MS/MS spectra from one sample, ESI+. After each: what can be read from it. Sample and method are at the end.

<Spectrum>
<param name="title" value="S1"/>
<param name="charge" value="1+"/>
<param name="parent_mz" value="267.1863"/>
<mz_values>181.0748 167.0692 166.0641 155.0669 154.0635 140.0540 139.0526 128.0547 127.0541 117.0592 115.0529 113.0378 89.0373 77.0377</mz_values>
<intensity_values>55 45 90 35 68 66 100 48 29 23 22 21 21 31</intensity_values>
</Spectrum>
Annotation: Probably not a sample metabolite as such: calcium adduct ion, CaC14H29NO+. Observed at 1.7 min.

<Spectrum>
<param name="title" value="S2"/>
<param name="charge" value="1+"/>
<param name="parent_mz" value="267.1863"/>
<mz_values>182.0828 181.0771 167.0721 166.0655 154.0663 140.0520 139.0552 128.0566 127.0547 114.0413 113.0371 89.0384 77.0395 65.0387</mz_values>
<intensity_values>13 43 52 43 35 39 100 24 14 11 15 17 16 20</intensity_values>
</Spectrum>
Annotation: Probably not a sample metabolite as such: calcium adduct ion, CaC14H29NO+. Observed at 1.7 min.

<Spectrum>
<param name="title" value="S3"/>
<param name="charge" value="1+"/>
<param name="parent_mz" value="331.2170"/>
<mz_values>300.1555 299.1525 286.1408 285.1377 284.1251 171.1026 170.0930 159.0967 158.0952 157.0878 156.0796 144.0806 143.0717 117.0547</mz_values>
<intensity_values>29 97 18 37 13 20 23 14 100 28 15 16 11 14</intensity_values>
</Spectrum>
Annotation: [M]+ of C23H27N2; best candidate, uncertain: CN1C(=CC2=[N+](C)c3ccccc3C2(C)C)C(C)(C)c2ccccc21. Some main peaks are unassigned, so the spectrum may be mixed. Observed at 1.7 min.

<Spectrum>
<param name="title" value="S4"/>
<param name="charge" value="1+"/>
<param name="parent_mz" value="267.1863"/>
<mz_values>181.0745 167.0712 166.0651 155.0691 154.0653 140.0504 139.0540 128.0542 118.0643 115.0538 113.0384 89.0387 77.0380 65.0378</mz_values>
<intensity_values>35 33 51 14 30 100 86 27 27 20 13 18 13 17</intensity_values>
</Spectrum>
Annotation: Probably not a sample metabolite as such: calcium adduct ion, CaC14H29NO+. Observed at 1.7 min.

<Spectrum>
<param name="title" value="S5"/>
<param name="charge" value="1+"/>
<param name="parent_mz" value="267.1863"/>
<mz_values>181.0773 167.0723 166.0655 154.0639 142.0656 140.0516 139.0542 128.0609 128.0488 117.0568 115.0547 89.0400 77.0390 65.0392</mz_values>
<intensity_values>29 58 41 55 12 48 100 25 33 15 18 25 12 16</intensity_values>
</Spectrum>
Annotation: Probably not a sample metabolite as such: calcium adduct ion, CaC14H29NO+. Observed at 1.7 min.

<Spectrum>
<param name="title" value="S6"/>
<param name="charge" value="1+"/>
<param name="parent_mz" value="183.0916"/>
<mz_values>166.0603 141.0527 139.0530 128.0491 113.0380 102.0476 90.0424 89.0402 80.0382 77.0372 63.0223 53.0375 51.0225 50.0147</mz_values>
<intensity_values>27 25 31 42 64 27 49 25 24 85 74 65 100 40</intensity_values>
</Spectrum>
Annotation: Ion C12H11N2+, likely [M+H]+ of C12H10N2; structure open. A better scan would help confirm this. Observed at 1.7 min.
Ranked candidates for C12H10N2 [M+H]+: 0.07 5,10-dihydrophenazine, c1ccc2c(c1)Nc1ccccc1N2; 0.05 9H-carbazol-3-amine, Nc1ccc2[nH]c3ccccc3c2c1; 0.88 other
Peak formulas, by exact mass: 139.0530 C11H7+ loss of CH4N2; 128.0491 C9H6N+ loss of C3H5N; 113.0380 C9H5+ loss of C3H6N2; 77.0372 C6H5+; 63.0223 C5H3+; 53.0375 C4H5+; 51.0225 C4H3+

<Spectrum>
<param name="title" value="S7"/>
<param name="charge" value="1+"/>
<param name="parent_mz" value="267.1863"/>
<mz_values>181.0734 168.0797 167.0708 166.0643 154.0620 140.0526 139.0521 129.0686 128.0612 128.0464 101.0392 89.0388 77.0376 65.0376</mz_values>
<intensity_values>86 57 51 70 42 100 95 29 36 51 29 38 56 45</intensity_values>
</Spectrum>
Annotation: Probably not a sample metabolite as such: calcium adduct ion, CaC14H29NO+. Observed at 1.7 min.

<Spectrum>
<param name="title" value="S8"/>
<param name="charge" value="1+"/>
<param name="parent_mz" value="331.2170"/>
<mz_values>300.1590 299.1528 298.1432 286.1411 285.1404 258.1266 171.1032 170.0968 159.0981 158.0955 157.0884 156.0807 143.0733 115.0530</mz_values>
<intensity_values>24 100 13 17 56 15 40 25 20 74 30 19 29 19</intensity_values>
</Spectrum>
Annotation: Tentative composition C23H27N2+. Observed at 1.7 min.

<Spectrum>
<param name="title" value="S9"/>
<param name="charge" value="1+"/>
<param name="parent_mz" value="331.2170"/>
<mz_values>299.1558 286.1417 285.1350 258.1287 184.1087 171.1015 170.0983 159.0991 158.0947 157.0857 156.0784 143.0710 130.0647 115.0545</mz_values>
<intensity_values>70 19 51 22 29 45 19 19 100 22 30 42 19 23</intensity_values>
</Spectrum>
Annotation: [M]+ of C23H27N2; best candidate, uncertain: CN1C(=CC2=[N+](C)c3ccccc3C2(C)C)C(C)(C)c2ccccc21. Some main peaks are unassigned, so the spectrum may be mixed. Observed at 1.7 min.

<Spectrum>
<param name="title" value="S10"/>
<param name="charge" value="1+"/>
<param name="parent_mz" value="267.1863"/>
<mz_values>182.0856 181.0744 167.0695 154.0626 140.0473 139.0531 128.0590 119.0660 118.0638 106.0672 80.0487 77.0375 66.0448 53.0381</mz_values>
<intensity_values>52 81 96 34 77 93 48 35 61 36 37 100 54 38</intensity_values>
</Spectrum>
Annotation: Probably not a sample metabolite as such: calcium adduct ion, CaC14H29NO+. Observed at 1.7 min.

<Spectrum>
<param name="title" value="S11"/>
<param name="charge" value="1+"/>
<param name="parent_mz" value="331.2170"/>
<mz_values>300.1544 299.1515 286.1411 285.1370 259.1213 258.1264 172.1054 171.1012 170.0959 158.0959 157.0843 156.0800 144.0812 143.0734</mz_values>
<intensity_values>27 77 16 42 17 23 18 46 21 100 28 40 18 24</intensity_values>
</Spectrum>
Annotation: [M]+ of C23H27N2; best candidate, uncertain: CN1C(=CC2=[N+](C)c3ccccc3C2(C)C)C(C)(C)c2ccccc21. Some main peaks are unassigned, so the spectrum may be mixed. Observed at 1.7 min.

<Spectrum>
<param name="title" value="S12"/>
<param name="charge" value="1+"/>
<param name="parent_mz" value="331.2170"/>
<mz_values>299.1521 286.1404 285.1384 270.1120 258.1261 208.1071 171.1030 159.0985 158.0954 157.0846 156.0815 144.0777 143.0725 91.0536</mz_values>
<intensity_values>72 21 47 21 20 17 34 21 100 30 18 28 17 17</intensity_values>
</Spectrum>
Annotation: [M]+ of C23H27N2; best candidate, uncertain: CN1C(=CC2=[N+](C)c3ccccc3C2(C)C)C(C)(C)c2ccccc21. Some main peaks are unassigned, so the spectrum may be mixed. Observed at 1.7 min.

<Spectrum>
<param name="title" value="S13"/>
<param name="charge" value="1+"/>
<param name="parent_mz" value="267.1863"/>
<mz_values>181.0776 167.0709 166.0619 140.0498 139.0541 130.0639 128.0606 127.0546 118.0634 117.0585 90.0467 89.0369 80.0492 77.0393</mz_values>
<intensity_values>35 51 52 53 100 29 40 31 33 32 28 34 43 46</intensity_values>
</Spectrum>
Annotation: Probably not a sample metabolite as such: calcium adduct ion, CaC14H29NO+. Observed at 1.8 min.

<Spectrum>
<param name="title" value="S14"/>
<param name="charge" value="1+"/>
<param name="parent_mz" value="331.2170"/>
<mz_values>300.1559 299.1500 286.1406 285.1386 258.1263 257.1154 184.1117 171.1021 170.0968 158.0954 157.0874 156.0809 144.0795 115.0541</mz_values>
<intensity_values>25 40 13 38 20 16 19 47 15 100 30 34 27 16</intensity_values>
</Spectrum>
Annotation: [M]+ of C23H27N2; best candidate, uncertain: CN1C(=CC2=[N+](C)c3ccccc3C2(C)C)C(C)(C)c2ccccc21. Observed at 1.8 min.
Ranked candidates for C23H27N2 [M]+: 0.59 CN1C(=CC2=[N+](C)c3ccccc3C2(C)C)C(C)(C)c2ccccc21; 0.41 other
Peak formulas, by exact mass: 258.1263 C19H16N+ loss of C4H11N; 184.1117 C13H14N+; 170.0968 C12H12N+; 158.0954 C11H12N+; 156.0809 C11H10N+; 144.0795 C10H10N+; 115.0541 C9H7+

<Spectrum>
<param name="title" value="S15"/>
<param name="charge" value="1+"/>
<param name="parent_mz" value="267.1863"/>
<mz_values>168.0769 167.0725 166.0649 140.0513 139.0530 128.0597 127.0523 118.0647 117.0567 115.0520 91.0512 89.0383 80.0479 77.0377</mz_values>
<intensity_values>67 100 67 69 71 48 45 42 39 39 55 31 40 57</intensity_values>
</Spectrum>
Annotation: The ion is C18H23N2+. A better scan would help confirm this. Observed at 1.8 min.
Peak formulas, by exact mass: 166.0649 C12H8N+; 139.0530 C11H7+; 127.0523 C10H7+; 118.0647 C8H8N+; 89.0383 C7H5+; 80.0479 C5H6N+; 77.0377 C6H5+

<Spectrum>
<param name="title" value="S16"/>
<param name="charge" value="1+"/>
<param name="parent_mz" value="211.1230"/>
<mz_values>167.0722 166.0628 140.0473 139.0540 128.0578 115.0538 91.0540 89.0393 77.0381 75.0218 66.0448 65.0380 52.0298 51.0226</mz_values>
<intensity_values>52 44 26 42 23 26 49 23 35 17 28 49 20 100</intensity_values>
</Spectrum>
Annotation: Ion C14H15N2+, likely [M+H]+ of C14H14N2; structure open. Observed at 1.8 min.
Ranked candidates for C14H14N2 [M+H]+: 0.07 N,N-diphenylaziridin-1-amine, c1ccc(N(c2ccccc2)N2CC2)cc1; 0.05 2-ethenyl-1,1-diphenylhydrazine, C=CNN(c1ccccc1)c1ccccc1; 0.88 other
Peak formulas, by exact mass: 139.0540 C11H7+ loss of C3H8N2; 115.0538 C9H7+ loss of C5H8N2; 91.0540 C7H7+; 89.0393 C7H5+; 77.0381 C6H5+; 65.0380 C5H5+; 51.0226 C4H3+

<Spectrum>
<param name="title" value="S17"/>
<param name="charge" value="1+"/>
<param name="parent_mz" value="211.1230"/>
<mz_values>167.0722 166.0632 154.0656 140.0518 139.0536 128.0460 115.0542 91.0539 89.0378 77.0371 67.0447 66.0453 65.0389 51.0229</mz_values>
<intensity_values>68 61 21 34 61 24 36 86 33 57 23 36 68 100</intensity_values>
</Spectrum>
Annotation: Ion C14H15N2+, likely [M+H]+ of C14H14N2; structure open. Observed at 1.8 min.
Ranked candidates for C14H14N2 [M+H]+: 0.07 N,N-diphenylaziridin-1-amine, c1ccc(N(c2ccccc2)N2CC2)cc1; 0.05 2-ethenyl-1,1-diphenylhydrazine, C=CNN(c1ccccc1)c1ccccc1; 0.88 other
Peak formulas, by exact mass: 166.0632 C12H8N+ loss of C2H7N; 154.0656 C11H8N+ loss of C3H7N; 139.0536 C11H7+ loss of C3H8N2; 115.0542 C9H7+ loss of C5H8N2; 91.0539 C7H7+; 89.0378 C7H5+; 77.0371 C6H5+; 65.0389 C5H5+; 51.0229 C4H3+

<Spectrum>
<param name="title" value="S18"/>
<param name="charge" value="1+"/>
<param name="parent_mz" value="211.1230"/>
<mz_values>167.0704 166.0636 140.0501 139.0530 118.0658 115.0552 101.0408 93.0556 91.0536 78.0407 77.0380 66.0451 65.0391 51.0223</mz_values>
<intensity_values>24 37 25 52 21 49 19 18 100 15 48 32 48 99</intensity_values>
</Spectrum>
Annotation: Ion C14H15N2+, likely [M+H]+ of C14H14N2; structure open. Observed at 1.8 min.
Ranked candidates for C14H14N2 [M+H]+: 0.07 N,N-diphenylaziridin-1-amine, c1ccc(N(c2ccccc2)N2CC2)cc1; 0.05 2-ethenyl-1,1-diphenylhydrazine, C=CNN(c1ccccc1)c1ccccc1; 0.88 other
Peak formulas, by exact mass: 166.0636 C12H8N+ loss of C2H7N; 140.0501 C10H6N+ loss of C4H9N; 139.0530 C11H7+ loss of C3H8N2; 118.0658 C8H8N+ loss of C6H7N; 115.0552 C9H7+ loss of C5H8N2; 91.0536 C7H7+; 77.0380 C6H5+; 65.0391 C5H5+; 51.0223 C4H3+

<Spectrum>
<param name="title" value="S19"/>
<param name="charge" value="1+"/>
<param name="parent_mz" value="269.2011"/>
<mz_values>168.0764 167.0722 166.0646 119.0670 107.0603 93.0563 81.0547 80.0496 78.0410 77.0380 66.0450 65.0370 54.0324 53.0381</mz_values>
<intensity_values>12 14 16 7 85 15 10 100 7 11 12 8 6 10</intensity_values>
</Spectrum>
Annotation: [M+H]+ of C18H24N2, probably 6PPD, CC(C)CC(C)Nc1ccc(Nc2ccccc2)cc1. Likely class: Organonitrogen compounds. Observed at 1.8 min.
Ranked candidates for C18H24N2 [M+H]+: 0.88 6PPD, CC(C)CC(C)Nc1ccc(Nc2ccccc2)cc1; 0.04 4-N-hexan-2-yl-1-N-phenylbenzene-1,4-diamine, CCCCC(C)Nc1ccc(Nc2ccccc2)cc1; 0.08 other
Peak formulas, by exact mass: 107.0603 C6H7N2+; 80.0496 C5H6N+; 77.0380 C6H5+ phenyl; 65.0370 C5H5+; 54.0324 C3H4N+; 53.0381 C4H5+

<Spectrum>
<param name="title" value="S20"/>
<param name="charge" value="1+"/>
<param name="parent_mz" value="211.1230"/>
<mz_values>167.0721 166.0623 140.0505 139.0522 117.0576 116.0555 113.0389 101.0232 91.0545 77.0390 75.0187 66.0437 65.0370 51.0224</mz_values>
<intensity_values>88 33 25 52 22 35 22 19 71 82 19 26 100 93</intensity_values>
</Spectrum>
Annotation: Ion C14H15N2+, likely [M+H]+ of C14H14N2; structure open. Observed at 1.8 min.
Ranked candidates for C14H14N2 [M+H]+: 0.07 N,N-diphenylaziridin-1-amine, c1ccc(N(c2ccccc2)N2CC2)cc1; 0.05 2-ethenyl-1,1-diphenylhydrazine, C=CNN(c1ccccc1)c1ccccc1; 0.88 other
Peak formulas, by exact mass: 140.0505 C10H6N+ loss of C4H9N; 139.0522 C11H7+ loss of C3H8N2; 113.0389 C9H5+ loss of C5H10N2; 91.0545 C7H7+; 77.0390 C6H5+; 65.0370 C5H5+; 51.0224 C4H3+

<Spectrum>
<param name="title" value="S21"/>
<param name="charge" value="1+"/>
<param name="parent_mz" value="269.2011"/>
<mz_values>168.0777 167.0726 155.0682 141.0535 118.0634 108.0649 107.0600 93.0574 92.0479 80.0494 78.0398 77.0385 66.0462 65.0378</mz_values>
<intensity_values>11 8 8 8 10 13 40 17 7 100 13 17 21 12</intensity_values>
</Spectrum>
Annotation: [M+H]+ of C18H24N2, probably 6PPD, CC(C)CC(C)Nc1ccc(Nc2ccccc2)cc1. Observed at 1.8 min.
Ranked candidates for C18H24N2 [M+H]+: 0.85 6PPD, CC(C)CC(C)Nc1ccc(Nc2ccccc2)cc1; 0.04 4-N-hexan-2-yl-1-N-phenylbenzene-1,4-diamine, CCCCC(C)Nc1ccc(Nc2ccccc2)cc1; 0.11 other
Peak formulas, by exact mass: 118.0634 C8H8N+; 107.0600 C6H7N2+; 92.0479 C6H6N+; 80.0494 C5H6N+; 77.0385 C6H5+ phenyl; 65.0378 C5H5+

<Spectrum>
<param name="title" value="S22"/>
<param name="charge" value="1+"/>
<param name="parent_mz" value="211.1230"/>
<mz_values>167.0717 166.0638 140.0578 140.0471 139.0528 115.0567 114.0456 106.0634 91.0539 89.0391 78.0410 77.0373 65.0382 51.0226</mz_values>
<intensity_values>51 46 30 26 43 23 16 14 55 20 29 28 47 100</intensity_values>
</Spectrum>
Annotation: Ion C14H15N2+, likely [M+H]+ of C14H14N2; structure open. Observed at 1.8 min.
Ranked candidates for C14H14N2 [M+H]+: 0.07 N,N-diphenylaziridin-1-amine, c1ccc(N(c2ccccc2)N2CC2)cc1; 0.05 2-ethenyl-1,1-diphenylhydrazine, C=CNN(c1ccccc1)c1ccccc1; 0.88 other
Peak formulas, by exact mass: 166.0638 C12H8N+ loss of C2H7N; 139.0528 C11H7+ loss of C3H8N2; 106.0634 C7H8N+; 91.0539 C7H7+; 89.0391 C7H5+; 77.0373 C6H5+; 65.0382 C5H5+; 51.0226 C4H3+

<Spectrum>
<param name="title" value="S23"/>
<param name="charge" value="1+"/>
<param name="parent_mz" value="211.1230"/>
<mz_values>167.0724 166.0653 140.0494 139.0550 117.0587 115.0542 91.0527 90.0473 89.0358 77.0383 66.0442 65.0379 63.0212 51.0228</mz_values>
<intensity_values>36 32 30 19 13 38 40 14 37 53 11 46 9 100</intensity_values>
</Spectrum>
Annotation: Ion C14H15N2+, likely [M+H]+ of C14H14N2; structure open. Observed at 1.8 min.
Ranked candidates for C14H14N2 [M+H]+: 0.07 N,N-diphenylaziridin-1-amine, c1ccc(N(c2ccccc2)N2CC2)cc1; 0.05 2-ethenyl-1,1-diphenylhydrazine, C=CNN(c1ccccc1)c1ccccc1; 0.88 other
Peak formulas, by exact mass: 166.0653 C12H8N+ loss of C2H7N; 140.0494 C10H6N+ loss of C4H9N; 139.0550 C11H7+ loss of C3H8N2; 115.0542 C9H7+ loss of C5H8N2; 91.0527 C7H7+; 77.0383 C6H5+; 65.0379 C5H5+; 63.0212 C5H3+; 51.0228 C4H3+

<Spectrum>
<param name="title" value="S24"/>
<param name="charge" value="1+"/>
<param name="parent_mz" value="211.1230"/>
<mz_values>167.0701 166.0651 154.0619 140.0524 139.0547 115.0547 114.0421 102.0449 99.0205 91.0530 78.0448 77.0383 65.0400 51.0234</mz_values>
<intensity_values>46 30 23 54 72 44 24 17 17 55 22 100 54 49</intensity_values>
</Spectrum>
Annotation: Ion C14H15N2+, likely [M+H]+ of C14H14N2; structure open. Observed at 1.8 min.
Ranked candidates for C14H14N2 [M+H]+: 0.07 N,N-diphenylaziridin-1-amine, c1ccc(N(c2ccccc2)N2CC2)cc1; 0.05 2-ethenyl-1,1-diphenylhydrazine, C=CNN(c1ccccc1)c1ccccc1; 0.88 other
Peak formulas, by exact mass: 166.0651 C12H8N+ loss of C2H7N; 139.0547 C11H7+ loss of C3H8N2; 115.0547 C9H7+ loss of C5H8N2; 91.0530 C7H7+; 77.0383 C6H5+; 65.0400 C5H5+; 51.0234 C4H3+

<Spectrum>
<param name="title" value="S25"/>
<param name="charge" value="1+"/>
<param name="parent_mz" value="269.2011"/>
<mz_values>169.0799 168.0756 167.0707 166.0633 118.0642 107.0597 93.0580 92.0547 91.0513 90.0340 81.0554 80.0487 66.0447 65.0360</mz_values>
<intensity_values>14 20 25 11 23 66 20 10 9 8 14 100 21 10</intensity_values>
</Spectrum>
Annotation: [M+H]+ of C18H24N2, probably 6PPD, CC(C)CC(C)Nc1ccc(Nc2ccccc2)cc1. Likely class: Organonitrogen compounds. Observed at 1.8 min.
Ranked candidates for C18H24N2 [M+H]+: 0.85 6PPD, CC(C)CC(C)Nc1ccc(Nc2ccccc2)cc1; 0.04 4-N-hexan-2-yl-1-N-phenylbenzene-1,4-diamine, CCCCC(C)Nc1ccc(Nc2ccccc2)cc1; 0.11 other
Peak formulas, by exact mass: 118.0642 C8H8N+; 107.0597 C6H7N2+; 90.0340 C6H4N+; 80.0487 C5H6N+

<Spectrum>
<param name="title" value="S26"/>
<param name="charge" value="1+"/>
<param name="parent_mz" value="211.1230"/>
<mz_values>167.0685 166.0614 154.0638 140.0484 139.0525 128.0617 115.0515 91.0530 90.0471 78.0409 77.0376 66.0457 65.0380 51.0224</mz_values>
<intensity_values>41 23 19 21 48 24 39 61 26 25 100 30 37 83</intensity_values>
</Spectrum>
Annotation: Ion C14H15N2+, likely [M+H]+ of C14H14N2; structure open. Observed at 1.9 min.
Ranked candidates for C14H14N2 [M+H]+: 0.07 N,N-diphenylaziridin-1-amine, c1ccc(N(c2ccccc2)N2CC2)cc1; 0.05 2-ethenyl-1,1-diphenylhydrazine, C=CNN(c1ccccc1)c1ccccc1; 0.88 other
Peak formulas, by exact mass: 154.0638 C11H8N+ loss of C3H7N; 140.0484 C10H6N+ loss of C4H9N; 139.0525 C11H7+ loss of C3H8N2; 91.0530 C7H7+; 77.0376 C6H5+; 65.0380 C5H5+; 51.0224 C4H3+

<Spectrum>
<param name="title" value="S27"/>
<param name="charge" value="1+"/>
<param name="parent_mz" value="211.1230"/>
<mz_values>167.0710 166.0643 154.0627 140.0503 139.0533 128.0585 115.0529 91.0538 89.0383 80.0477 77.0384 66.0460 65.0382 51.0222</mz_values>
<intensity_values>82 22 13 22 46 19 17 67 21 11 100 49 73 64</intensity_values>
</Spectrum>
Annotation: Ion C14H15N2+, likely [M+H]+ of C14H14N2; structure open. Observed at 1.9 min.
Ranked candidates for C14H14N2 [M+H]+: 0.07 N,N-diphenylaziridin-1-amine, c1ccc(N(c2ccccc2)N2CC2)cc1; 0.05 2-ethenyl-1,1-diphenylhydrazine, C=CNN(c1ccccc1)c1ccccc1; 0.88 other
Peak formulas, by exact mass: 166.0643 C12H8N+ loss of C2H7N; 140.0503 C10H6N+ loss of C4H9N; 139.0533 C11H7+ loss of C3H8N2; 115.0529 C9H7+ loss of C5H8N2; 91.0538 C7H7+; 89.0383 C7H5+; 80.0477 C5H6N+; 77.0384 C6H5+; 65.0382 C5H5+; 51.0222 C4H3+

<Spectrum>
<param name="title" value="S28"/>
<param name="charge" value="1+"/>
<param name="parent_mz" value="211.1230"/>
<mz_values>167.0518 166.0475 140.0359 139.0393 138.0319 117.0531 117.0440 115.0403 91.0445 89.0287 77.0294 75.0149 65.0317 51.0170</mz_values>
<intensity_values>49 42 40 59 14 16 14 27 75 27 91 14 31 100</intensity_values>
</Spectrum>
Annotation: Tentative composition C14H15N2+. A better scan would help confirm this. Some main peaks are unassigned, so the spectrum may be mixed. Observed at 1.9 min.

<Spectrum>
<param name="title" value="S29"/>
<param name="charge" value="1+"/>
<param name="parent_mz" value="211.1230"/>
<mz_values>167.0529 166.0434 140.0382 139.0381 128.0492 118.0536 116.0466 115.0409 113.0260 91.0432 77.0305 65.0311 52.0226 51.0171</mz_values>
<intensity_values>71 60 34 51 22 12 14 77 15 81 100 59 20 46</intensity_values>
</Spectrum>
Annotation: Tentative composition C14H15N2+. A better scan would help confirm this. Some main peaks are unassigned, so the spectrum may be mixed. Observed at 1.9 min.

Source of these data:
Species: Antarctic bacteria
Acquired on: Agilent QTOF
Data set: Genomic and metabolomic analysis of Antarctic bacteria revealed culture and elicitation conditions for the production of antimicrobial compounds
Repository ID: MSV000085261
